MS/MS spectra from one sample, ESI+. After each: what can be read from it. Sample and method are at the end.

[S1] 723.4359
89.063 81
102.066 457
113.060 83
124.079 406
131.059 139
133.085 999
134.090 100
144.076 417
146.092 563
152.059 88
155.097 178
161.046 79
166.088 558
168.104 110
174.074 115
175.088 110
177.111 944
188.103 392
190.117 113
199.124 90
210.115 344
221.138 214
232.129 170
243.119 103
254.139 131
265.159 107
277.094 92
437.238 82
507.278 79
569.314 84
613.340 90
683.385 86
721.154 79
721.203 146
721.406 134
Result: Likely HO-PEG16-OH, OCCOCCOCCOCCOCCOCCOCCOCCOCCOCCOCCOCCOCCOCCOCCOCCO or a close isomer (C32H66O17, [M+H]+). (p = 0.89). RT = 381 s.
Candidates for C32H66O17 [M+H]+, with the chance of each: HO-PEG16-OH, OCCOCCOCCOCCOCCOCCOCCOCCOCCOCCOCCOCCOCCOCCOCCOCCO (44%) | none of these (56%)

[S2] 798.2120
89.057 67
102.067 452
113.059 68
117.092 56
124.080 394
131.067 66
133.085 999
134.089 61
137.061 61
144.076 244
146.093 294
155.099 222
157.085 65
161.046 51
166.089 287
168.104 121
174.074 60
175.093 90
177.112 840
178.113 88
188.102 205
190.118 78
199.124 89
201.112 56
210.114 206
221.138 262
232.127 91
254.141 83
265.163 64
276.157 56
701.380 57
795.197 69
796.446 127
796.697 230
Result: Small ions: 144.076 C5H10N3O2+, 117.092 C6H13O2+. RT = 370 s

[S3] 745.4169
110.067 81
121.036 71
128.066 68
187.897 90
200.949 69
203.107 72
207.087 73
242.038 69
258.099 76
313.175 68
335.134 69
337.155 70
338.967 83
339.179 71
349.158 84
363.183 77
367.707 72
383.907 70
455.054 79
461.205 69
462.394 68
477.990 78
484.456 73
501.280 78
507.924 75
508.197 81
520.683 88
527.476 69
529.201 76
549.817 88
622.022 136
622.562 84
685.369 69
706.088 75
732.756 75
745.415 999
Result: Best ion formula, uncertain: C32H66NaO17+. Another ion of the same compound would help confirm this. RT = 257 s

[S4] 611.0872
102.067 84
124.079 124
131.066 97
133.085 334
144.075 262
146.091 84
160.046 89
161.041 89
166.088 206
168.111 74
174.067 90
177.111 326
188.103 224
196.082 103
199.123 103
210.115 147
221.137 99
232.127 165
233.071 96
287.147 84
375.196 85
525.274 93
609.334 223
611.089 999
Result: Small ions: 146.091 C5H12N3O2+, 144.075 C5H10N3O2+. RT = 352 s

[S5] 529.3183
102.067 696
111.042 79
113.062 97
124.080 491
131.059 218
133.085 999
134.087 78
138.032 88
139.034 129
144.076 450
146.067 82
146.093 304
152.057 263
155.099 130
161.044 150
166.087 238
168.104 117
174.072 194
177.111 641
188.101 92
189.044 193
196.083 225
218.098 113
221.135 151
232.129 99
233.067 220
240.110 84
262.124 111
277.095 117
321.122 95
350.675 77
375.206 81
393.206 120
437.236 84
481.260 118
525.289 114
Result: Best ion formula, uncertain: C24H49O12+. Another ion of the same compound would help confirm this. Much of the strong signal is not assigned to this ion. RT = 382 s

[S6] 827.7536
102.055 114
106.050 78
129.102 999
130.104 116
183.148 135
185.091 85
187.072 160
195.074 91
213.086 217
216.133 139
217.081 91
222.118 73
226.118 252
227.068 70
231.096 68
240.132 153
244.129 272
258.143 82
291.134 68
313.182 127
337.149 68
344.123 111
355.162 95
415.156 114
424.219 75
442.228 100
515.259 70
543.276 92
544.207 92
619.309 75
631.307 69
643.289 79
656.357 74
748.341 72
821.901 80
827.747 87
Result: Small ions: 106.050 C3H8NO3+, 102.055 C4H8NO2+. RT = 235 s

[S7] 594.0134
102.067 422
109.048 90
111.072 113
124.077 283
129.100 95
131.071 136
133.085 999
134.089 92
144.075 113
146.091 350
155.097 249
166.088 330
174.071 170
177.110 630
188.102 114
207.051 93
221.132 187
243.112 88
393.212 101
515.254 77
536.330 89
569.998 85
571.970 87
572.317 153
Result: Small ions: 144.075 C5H10N3O2+, 124.077 C7H10NO+. RT = 332 s

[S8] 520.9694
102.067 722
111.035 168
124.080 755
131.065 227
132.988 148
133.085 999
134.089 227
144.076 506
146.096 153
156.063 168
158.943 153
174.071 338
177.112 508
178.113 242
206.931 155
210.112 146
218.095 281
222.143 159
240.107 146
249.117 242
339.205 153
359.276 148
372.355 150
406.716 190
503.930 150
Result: Small ions: 146.096 C10H12N+, 144.076 C5H10N3O2+. RT = 322 s

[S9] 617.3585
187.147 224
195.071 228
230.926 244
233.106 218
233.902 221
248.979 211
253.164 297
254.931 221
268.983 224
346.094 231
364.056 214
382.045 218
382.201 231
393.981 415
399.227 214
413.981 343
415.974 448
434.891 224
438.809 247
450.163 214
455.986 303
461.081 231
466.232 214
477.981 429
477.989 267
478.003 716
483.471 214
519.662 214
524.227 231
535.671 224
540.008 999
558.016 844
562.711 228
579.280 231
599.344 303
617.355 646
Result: Best ion formula, uncertain: C26H49N8O9+. This scan alone may not settle the call. Much of the strong signal is not assigned to this ion. RT = 194 s

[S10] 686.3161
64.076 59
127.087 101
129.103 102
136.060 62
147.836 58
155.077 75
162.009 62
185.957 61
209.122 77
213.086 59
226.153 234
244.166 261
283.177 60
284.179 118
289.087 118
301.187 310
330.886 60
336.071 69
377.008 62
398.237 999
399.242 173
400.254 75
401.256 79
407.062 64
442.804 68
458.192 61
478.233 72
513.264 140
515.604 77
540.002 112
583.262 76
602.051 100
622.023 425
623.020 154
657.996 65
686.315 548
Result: C29H48N7O10S+; most likely C29H47N7O10S as [M+H]+. No structure assigned. This scan alone may not settle the call. (p = 0.87). RT = 144 s.
Candidates for C29H47N7O10S [M+H]+, with the chance of each: CSCCC(NC(C)=O)C(=O)NC(CC(=O)O)C(=O)N1CCCC1C(=O)NCC(=O)N1CCCC1C(=O)NC(CCCCN)C(=O)O (in silico) (17%) | none of these (83%)

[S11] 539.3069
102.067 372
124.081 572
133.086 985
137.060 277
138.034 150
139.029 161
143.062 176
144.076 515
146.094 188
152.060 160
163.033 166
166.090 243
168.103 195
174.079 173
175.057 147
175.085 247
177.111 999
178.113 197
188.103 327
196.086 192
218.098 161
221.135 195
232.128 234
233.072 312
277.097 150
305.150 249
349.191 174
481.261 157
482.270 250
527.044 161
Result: Best ion formula, uncertain: C24H48N2O9P+. Another ion of the same compound would help confirm this. (p = 0.55). RT = 345 s

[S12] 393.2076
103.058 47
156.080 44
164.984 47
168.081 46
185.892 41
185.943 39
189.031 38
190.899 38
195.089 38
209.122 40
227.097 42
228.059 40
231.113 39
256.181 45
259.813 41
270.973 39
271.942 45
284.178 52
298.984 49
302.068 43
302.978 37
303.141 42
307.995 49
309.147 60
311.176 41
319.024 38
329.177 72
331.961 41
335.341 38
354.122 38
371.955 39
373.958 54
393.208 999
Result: Composition C16H34NaO9+; not identified further. Another ion of the same compound would help confirm this. RT = 185 s

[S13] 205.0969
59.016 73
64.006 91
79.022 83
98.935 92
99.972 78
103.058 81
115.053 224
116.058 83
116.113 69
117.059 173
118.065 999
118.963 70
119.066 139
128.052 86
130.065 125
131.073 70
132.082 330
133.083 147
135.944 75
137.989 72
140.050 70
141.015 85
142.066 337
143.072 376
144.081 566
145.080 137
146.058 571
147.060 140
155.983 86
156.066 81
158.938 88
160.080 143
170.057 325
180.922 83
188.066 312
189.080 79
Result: Neutral losses: C2H5NO2 to 130.065. Composition C11H13N2O2+; not identified further. This scan alone may not settle the call. (p = 0.93). RT = 60 s.
Candidates for C11H12N2O2 [M+H]+, with the chance of each: Tryptophan, NC(Cc1c[nH]c2ccccc12)C(=O)O (31%) | none of these (69%)

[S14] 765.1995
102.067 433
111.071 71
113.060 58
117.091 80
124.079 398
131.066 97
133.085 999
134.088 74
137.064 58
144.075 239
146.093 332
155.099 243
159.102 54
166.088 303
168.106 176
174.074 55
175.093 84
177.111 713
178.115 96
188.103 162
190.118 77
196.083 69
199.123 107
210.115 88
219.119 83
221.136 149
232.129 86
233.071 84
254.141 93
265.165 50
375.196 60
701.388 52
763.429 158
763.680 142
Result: Small ions: 144.075 C5H10N3O2+, 113.060 C6H9O2+. RT = 369 s

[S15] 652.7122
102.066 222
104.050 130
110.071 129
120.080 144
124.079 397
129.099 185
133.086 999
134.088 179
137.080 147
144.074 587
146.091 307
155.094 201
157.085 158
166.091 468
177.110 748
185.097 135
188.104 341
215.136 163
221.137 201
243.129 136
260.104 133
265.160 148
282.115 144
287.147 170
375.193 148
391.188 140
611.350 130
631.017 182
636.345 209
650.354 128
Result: Small ions: 146.091 C5H12N3O2+, 104.050 C7H6N+. RT = 338 s

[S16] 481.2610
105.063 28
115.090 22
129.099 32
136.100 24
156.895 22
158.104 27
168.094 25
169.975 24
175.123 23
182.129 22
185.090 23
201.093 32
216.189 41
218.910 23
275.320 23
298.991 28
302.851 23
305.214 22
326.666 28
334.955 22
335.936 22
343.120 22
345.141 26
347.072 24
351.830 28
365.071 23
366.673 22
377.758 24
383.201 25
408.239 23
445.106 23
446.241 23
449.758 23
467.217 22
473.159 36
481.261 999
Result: Best ion formula, uncertain: C20H42NaO11+. Another ion of the same compound would help confirm this. RT = 209 s

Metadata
Source: Homo sapiens
Mass spectrometer: maXis
Method: aqueous extract, maXis
Material: gastrointestinal mucosal biopsy or stool
Study: Human dataset
Keywords: Human, Gastrointestinal tract
